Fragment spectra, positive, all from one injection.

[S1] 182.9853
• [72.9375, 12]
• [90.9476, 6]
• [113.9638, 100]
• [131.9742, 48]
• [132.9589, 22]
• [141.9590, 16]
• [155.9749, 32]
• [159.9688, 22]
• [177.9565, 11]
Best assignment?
Likely inorganic or metal-containing ion. Estimated probability 0.80. tR 1.6 min.

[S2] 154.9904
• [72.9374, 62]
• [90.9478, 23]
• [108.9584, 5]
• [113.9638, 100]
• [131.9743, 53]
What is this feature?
Likely inorganic or metal-containing ion. Estimated probability 0.80. tR 1.6 min.

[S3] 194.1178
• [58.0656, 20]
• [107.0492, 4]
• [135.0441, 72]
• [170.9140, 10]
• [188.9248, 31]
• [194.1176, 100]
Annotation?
[M]+ of C11H16NO2; a weak lead is (4-carboxyphenyl)methyl-trimethylazanium, C[N+](C)(C)Cc1ccc(C(=O)O)cc1 or something close to it. Class: Benzene and substituted derivatives. Estimated probability 0.52. tR 1.6 min.
Possible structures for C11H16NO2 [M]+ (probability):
  (4-carboxyphenyl)methyl-trimethylazanium, C[N+](C)(C)Cc1ccc(C(=O)O)cc1: 43%
  (3-carboxyphenyl)methyl-trimethylazanium, C[N+](C)(C)Cc1cccc(C(=O)O)c1: 3%
  none of these: 54%
Fragment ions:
  58.0656: C3H8N+ loss of C8H8O2
  107.0492: C7H7O+ loss of C4H9NO
  135.0441: C8H7O2+ loss of C3H9N
  194.1176: C11H16NO2+ (precursor)

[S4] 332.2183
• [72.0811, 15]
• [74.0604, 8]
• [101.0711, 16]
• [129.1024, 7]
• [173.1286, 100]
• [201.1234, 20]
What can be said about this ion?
C15H30N3O5+; most likely C15H29N3O5 as [M+H]+. No structure assigned. Class: Carboxylic acids and derivatives. Estimated probability 1.00. tR 2.0 min.
Possible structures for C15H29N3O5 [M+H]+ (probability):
  Thr-Val-Leu, CC(C)CC(NC(=O)C(NC(=O)C(N)C(C)O)C(C)C)C(=O)O: 21%
  Thr-Val-Ile, CCC(C)C(NC(=O)C(NC(=O)C(N)C(C)O)C(C)C)C(=O)O: 9%
  none of these: 70%
Fragment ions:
  72.0811: C4H10N+
  74.0604: C3H8NO+
  101.0711: C4H9N2O+
  129.1024: C6H13N2O+
  173.1286: C8H17N2O2+ loss of C7H13NO3
  201.1234: C9H17N2O3+ loss of C6H13NO2

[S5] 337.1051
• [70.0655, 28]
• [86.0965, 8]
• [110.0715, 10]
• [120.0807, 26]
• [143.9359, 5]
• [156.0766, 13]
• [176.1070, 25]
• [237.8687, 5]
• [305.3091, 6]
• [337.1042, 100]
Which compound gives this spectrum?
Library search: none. No confident formula. Fragments with one fitting formula: 156.0766 C6H10N3O2+, 120.0807 C8H10N+, 110.0715 C5H8N3+, 86.0965 C5H12N+, 70.0655 C4H8N+. Possible markers: 120.0807 (phenylalanine immonium), 110.0715 (histidine immonium), 86.0965 (leucine or isoleucine immonium). tR 2.1 min.

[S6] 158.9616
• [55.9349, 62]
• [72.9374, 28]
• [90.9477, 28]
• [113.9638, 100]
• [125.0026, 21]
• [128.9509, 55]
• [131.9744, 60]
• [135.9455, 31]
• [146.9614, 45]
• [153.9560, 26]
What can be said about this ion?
Likely inorganic or metal-containing ion. Estimated probability 0.80. tR 2.1 min.

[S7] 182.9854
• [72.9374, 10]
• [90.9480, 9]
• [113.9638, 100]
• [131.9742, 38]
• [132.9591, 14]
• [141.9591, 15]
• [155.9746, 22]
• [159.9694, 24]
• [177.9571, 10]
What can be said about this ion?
Likely inorganic or metal-containing ion. Estimated probability 0.80. tR 2.1 min.

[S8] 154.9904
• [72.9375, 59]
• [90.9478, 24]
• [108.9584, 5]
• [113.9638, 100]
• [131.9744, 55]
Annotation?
Likely inorganic or metal-containing ion. Estimated probability 0.80. tR 2.1 min.

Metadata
Organism: Mus musculus
Mass spectrometer: Q Exactive
Preparation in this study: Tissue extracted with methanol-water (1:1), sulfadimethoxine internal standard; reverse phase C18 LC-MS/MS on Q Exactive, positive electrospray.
This injection: extract: methanol-water (1:1); method: reverse phase C18, positive ESI, Q Exactive; material: esophagus
Study: ABX 3D Mouse Plates 1-16
Repository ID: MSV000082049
